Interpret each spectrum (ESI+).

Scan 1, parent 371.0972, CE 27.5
147.044:100[C9H7O2+] 119.049:30[C8H7O+] 91.055:14[C7H7+]
Annotation?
Likely formula C16H18O10 ([M+H]+, ion C16H19O10+).

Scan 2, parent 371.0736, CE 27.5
147.044:100[C9H7O2+] 119.050:28[C8H7O+] 371.071:20[precursor] 285.010:15 91.058:15 73.048:14 237.027:11 355.068:11 91.054:9[C7H7+] 136.062:8 98.976:8 70.066:6 85.029:6[C4H5O2+] 268.979:6 121.029:4[C7H5O2+] 128.986:4 129.055:4[C6H9O3+] 137.060:4[C8H9O2+]
What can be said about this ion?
Best ion formula, uncertain: C17H16NaO8+.

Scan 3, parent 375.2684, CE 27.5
105.070:100[C8H9+] 93.071:80[C7H9+] 121.102:78[C9H13+] 119.086:74[C9H11+] 145.101:72[C11H13+] 91.055:57[C7H7+] 107.086:55[C8H11+] 131.086:55[C10H11+] 133.102:50[C10H13+] 81.071:48[C6H9+] 95.086:46[C7H11+] 157.101:43[C12H13+] 375.268:39[precursor] 79.055:39[C6H7+] 95.050:38[C6H7O+] 159.117:34[C12H15+] 67.055:32[C5H7+] 109.102:29[C8H13+] 143.085:29[C11H11+] 55.055:28[C4H7+] 147.117:27[C11H15+] 173.132:21[C13H17+] 117.070:18[C9H9+] 121.065:17[C8H9O+] 171.117:17[C13H15+] 69.071:16[C5H9+] 129.070:16[C10H9+] 142.078:16[C11H10+•] 169.101:16[C13H13+] 183.117:15[C14H15+ (C13H20O lost)] 187.148:15[C14H19+ (C13H16O lost)] 175.148:14[C13H19+] 195.117:13[C15H15+ (C12H20O lost)] 209.132:13[C16H17+ (C11H18O lost)] 155.086:12[C12H11+] 135.117:12[C10H15+]
Which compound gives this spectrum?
Best ion formula, uncertain: C27H35O+.
Candidates, with the chance of each: 0.13 3-hydroxy-10'-apo-alpha-carotenal, CC(C=CC=O)=CC=CC=C(C)C=CC=C(C)C=CC1C(C)=CC(O)CC1(C)C as [M+H-H2O]+; 0.09 CC(C=CC=O)=CC=CC=C(C)C=CC=C(C)C=CC1C(C)=CC=CC1(C)C as [M+H]+ (in silico); 0.78 other

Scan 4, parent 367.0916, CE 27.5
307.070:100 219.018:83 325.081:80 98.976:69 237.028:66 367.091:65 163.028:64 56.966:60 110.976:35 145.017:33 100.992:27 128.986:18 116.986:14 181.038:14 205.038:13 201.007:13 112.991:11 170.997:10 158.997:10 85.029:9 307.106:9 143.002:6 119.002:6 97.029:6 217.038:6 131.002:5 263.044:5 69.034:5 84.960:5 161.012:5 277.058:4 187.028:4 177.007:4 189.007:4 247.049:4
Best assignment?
Likely calcium adduct ion: CaC12H23O10+.

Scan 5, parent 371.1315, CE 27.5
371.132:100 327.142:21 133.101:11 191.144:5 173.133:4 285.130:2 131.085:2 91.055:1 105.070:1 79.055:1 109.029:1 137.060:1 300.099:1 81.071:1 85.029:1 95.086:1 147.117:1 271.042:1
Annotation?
Neutral losses: CO2 to 327.142. Tentative formulas, best first: C15H24NaO9+ (87% of fragment height); C21H23O4S+ (90% of fragment height). The first would be C15H24O9 as [M+Na]+. Under C15H24NaO9+: assigned ions: 327.142 C14H24NaO7+, 285.130 C12H22NaO6+, 191.144 C13H19O+, 173.133 C13H17+, 147.117 C11H15+, 137.060 C8H9O2+, 133.101 C10H13+, 131.085 C10H11+, 109.029 C6H5O2+, 105.070 C8H9+, 95.086 C7H11+, 91.055 C7H7+, 85.029 C4H5O2+, 81.071 C6H9+, 79.055 C6H7+.

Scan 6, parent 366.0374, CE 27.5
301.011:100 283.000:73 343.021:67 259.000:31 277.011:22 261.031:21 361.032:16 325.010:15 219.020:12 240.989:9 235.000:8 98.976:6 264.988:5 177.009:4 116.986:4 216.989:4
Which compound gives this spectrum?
Likely metal adduct ion.

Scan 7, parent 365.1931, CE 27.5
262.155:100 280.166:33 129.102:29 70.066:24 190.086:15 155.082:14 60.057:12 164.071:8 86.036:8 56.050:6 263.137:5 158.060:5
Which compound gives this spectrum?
Low-mass fragments fit 155.082 C7H11N2O2+, 129.102 C6H13N2O+. Tentative formulas, best first: C16H25N6O4+ (83% of fragment height).

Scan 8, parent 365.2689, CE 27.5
365.270:100[precursor] 347.260:18 165.091:8[C10H13O2+] 152.083:7[C9H12O2+•] 95.086:5[C7H11+] 57.071:5[C4H9+] 67.055:4[C5H7+] 81.071:4[C6H9+] 69.071:4[C5H9+] 119.086:4[C9H11+] 93.071:4[C7H9+] 107.086:4[C8H11+] 105.070:4[C8H9+] 123.081:4[C8H11O+] 79.055:3[C6H7+] 151.076:3[C9H11O2+] 95.050:3[C6H7O+] 157.101:3[C12H13+] 194.131:3[C12H18O2+•] 291.197:3[C18H27O3+ (C4H10O lost)] 91.055:3[C7H7+] 263.201:3[C17H27O2+ (C5H10O2 lost)] 55.055:3[C4H7+] 135.080:2[C9H11O+] 143.086:2[C11H11+] 185.132:2[C14H17+ (C8H20O4 lost)] 85.066:2[C5H9O+] 195.118:2[C15H15+ (C7H22O4 lost)] 145.101:2[C11H13+] 109.065:2[C7H9O+] 109.102:2[C8H13+] 131.086:2[C10H11+] 159.117:2[C12H15+] 179.107:2[C11H15O2+ (C11H22O2 lost)] 319.264:2[C21H35O2+ (CH2O2 lost)] 121.102:2[C9H13+]
Which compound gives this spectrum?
Likely formula C22H36O4 ([M+H]+, ion C22H37O4+).

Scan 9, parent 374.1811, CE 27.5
137.060:100[C8H9O2+] 85.029:8[C4H5O2+] 195.102:6[C11H15O3+ (C6H13NO5 lost)]
What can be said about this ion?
Tentatively Zingerone I(2)-glucopyranoside, COc1cc(CCC(C)=O)ccc1OC1OC(CO)C(O)C(O)C1O or a related isomer (C17H24O8, [M+NH4]+). Likely class: Organooxygen compounds.
Candidates for C17H24O8 [M+NH4]+, with the chance of each: 0.68 Zingerone I(2)-glucopyranoside, COc1cc(CCC(C)=O)ccc1OC1OC(CO)C(O)C(O)C1O; 0.32 other

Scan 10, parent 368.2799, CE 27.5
119.086:100[C9H11+] 93.070:98[C7H9+] 81.071:98[C6H9+] 133.101:87[C10H13+] 105.070:86[C8H9+] 70.045:84 67.055:79[C5H7+] 70.049:78 95.086:66[C7H11+] 79.055:65[C6H7+] 91.055:63[C7H7+] 95.050:56[C6H7O+] 147.117:56[C11H15+] 120.089:55 107.086:52[C8H11+] 55.055:50[C4H7+] 121.102:47[C9H13+] 94.074:45 131.085:45[C10H11+] 145.101:40[C11H13+] 223.148:40 158.104:36 197.133:36[C15H17+ (C6H21NO4 lost)] 69.071:35[C5H9+] 146.105:35 148.120:35 157.100:34
What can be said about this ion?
Likely formula C21H34O4 ([M+NH4]+, ion C21H38NO4+).
Candidates for C21H34O4 [M+NH4]+, with the chance of each: 0.17 Tetrahydrodeoxycortisol, CC12CCC(O)CC1CCC1C2CCC2(C)C1CCC2(O)C(=O)CO; 0.07 Carboprostacyclin, CCCCCC(O)C=CC1C(O)CC2CC(=CCCCC(=O)O)CC21; 0.76 other

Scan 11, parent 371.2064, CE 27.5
109.102:100[C8H13+] 191.143:25[C13H19O+ (C6H12O6 lost)] 210.149:20 67.055:18[C5H7+] 182.154:16 354.239:14 147.044:13[C9H7O2+] 85.029:13[C4H5O2+] 100.113:11 133.101:9[C10H13+] 173.133:8[C13H17+ (C6H14O7 lost)] 209.152:8 81.071:8[C6H9+] 128.071:7 337.212:7 135.081:7[C9H11O+] 97.065:7[C6H9O+] 111.045:7[C6H7O2+] 100.076:7 107.086:6[C8H11+] 109.065:6[C7H9O+] 55.055:6[C4H7+] 83.086:6[C6H11+] 131.086:6[C10H11+] 127.039:6[C6H7O3+] 69.034:5[C4H5O+] 209.046:5 227.176:5 91.054:5[C7H7+] 95.050:5[C6H7O+] 83.050:5[C5H7O+] 95.086:5[C7H11+] 121.102:5[C9H13+] 371.207:5[precursor] 105.070:4[C8H9+] 136.062:4
What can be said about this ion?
Best ion formula, uncertain: C19H31O7+.

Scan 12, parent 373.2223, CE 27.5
211.170:100[C13H23O2+ (C6H10O5 lost)] 135.117:92[C10H15+] 109.102:89[C8H13+] 193.159:77[C13H21O+ (C6H12O6 lost)] 175.148:51[C13H19+ (C6H14O7 lost)] 119.086:41[C9H11+] 85.029:39[C4H5O2+] 95.086:37[C7H11+] 81.071:25[C6H9+] 137.097:25[C9H13O+] 99.081:22[C6H11O+] 133.101:21[C10H13+] 107.086:20[C8H11+] 167.070:19[C9H11O3+] 67.055:18[C5H7+] 93.071:18[C7H9+] 69.034:18[C4H5O+] 121.102:16[C9H13+] 123.081:15[C8H11O+] 151.148:13[C11H19+] 123.117:12[C9H15+] 83.050:12[C5H7O+] 69.071:12[C5H9+] 83.086:12[C6H11+] 95.050:11[C6H7O+] 153.128:11[C10H17O+] 55.055:10[C4H7+] 105.070:10[C8H9+] 149.133:10[C11H17+] 85.066:10[C5H9O+] 97.029:8[C5H5O2+] 109.065:8[C7H9O+] 79.055:8[C6H7+] 91.055:7[C7H7+] 99.044:7[C5H7O2+] 71.050:7[C4H7O+]
Which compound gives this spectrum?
Likely formula C19H32O7 ([M+H]+, ion C19H33O7+).
Candidates for C19H32O7 [M+H]+, with the chance of each: 0.12 CC1=CC(=O)CC(C)(C)C1CCC(C)OC1OC(CO)C(O)C(O)C1O; 0.88 other

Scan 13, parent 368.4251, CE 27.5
368.425:100[precursor] 60.082:19[C3H10N+] 57.071:4[C4H9+] 71.086:2[C5H11+] 58.066:1[C3H8N+] 85.102:1[C6H13+] 91.055:1
Which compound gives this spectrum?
[M]+ of C25H54N; probably docosyl(trimethyl)azanium, CCCCCCCCCCCCCCCCCCCCCC[N+](C)(C)C or a near isomer. Likely class: Organonitrogen compounds.
Candidates for C25H54N [M]+, with the chance of each: 0.78 docosyl(trimethyl)azanium, CCCCCCCCCCCCCCCCCCCCCC[N+](C)(C)C; 0.22 other

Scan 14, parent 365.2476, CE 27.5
347.257:100 95.050:78[C6H7O+] 119.086:73[C9H11+] 157.101:68[C12H13+] 105.070:65[C8H9+] 107.086:64[C8H11+] 93.070:57[C7H9+] 67.055:57[C5H7+] 95.086:55[C7H11+] 145.101:52[C11H13+] 91.055:51[C7H7+] 81.071:51[C6H9+] 159.117:48[C12H15+] 57.071:42[C4H9+] 143.086:41[C11H11+] 133.101:41[C10H13+] 165.091:39[C10H13O2+] 171.117:38[C13H15+ (C12H18O2 lost)] 195.117:38[C15H15+ (C10H18O2 lost)] 185.133:37[C14H17+ (C11H16O2 lost)] 79.055:35[C6H7+] 69.071:34[C5H9+] 131.086:34[C10H11+] 207.117:32[C16H15+ (C9H18O2 lost)] 209.132:32[C16H17+ (C9H16O2 lost)] 55.055:32[C4H7+] 135.080:32[C9H11O+] 109.102:31[C8H13+] 183.117:31[C14H15+ (C11H18O2 lost)] 121.102:31[C9H13+] 109.065:26[C7H9O+] 169.101:26[C13H13+ (C12H20O2 lost)] 197.133:26[C15H17+ (C10H16O2 lost)] 85.066:26[C5H9O+] 123.081:25[C8H11O+] 181.101:24[C14H13+ (C11H20O2 lost)]
What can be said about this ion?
The ion is C25H33O2+.

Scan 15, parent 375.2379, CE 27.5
177.164:100[C13H21+ (C6H14O7 lost)] 121.101:42[C9H13+] 213.185:35[C13H25O2+ (C6H10O5 lost)] 107.086:25[C8H11+] 95.086:24[C7H11+] 195.175:20[C13H23O+ (C6H12O6 lost)] 139.039:16[C7H7O3+] 81.071:13[C6H9+] 99.081:11[C6H11O+] 93.070:11[C7H9+] 213.076:10 69.071:9[C5H9+] 135.117:9[C10H15+] 85.029:7[C4H5O2+] 111.081:6[C7H11O+] 109.102:6[C8H13+] 83.086:6[C6H11+] 91.055:6[C7H7+] 125.096:5[C8H13O+] 55.055:5[C4H7+] 79.055:5[C6H7+] 137.133:5[C10H17+] 301.144:4
Identity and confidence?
Tentatively Tsangane L 3-glucoside, CC1=C(CCC(C)O)C(C)(C)CC(OC2OC(CO)C(O)C(O)C2O)C1 or a related isomer (C19H34O7, [M+H]+). Likely class: Prenol lipids.
Candidates for C19H34O7 [M+H]+, with the chance of each: 0.32 Tsangane L 3-glucoside, CC1=C(CCC(C)O)C(C)(C)CC(OC2OC(CO)C(O)C(O)C2O)C1; 0.12 CC1=C(CCC(C)OC2OC(CO)C(O)C(O)C2O)C(C)(C)CC(O)C1; 0.56 other

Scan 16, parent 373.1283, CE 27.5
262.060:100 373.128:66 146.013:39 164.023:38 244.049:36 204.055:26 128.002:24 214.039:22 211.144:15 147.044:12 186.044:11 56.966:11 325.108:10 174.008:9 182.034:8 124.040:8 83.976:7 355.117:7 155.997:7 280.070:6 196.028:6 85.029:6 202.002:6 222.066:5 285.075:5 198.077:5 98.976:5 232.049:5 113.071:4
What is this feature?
Low-mass fragments fit 124.040 C6H6NO2+, 85.029 C4H5O2+.

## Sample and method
Organism listed for the study: Robinia pseudoacacia
Mass spectrometer: Q Exactive
Data set: Reference metabolome of Robinia pseudoacacia, several tissues, redundant spectra removed
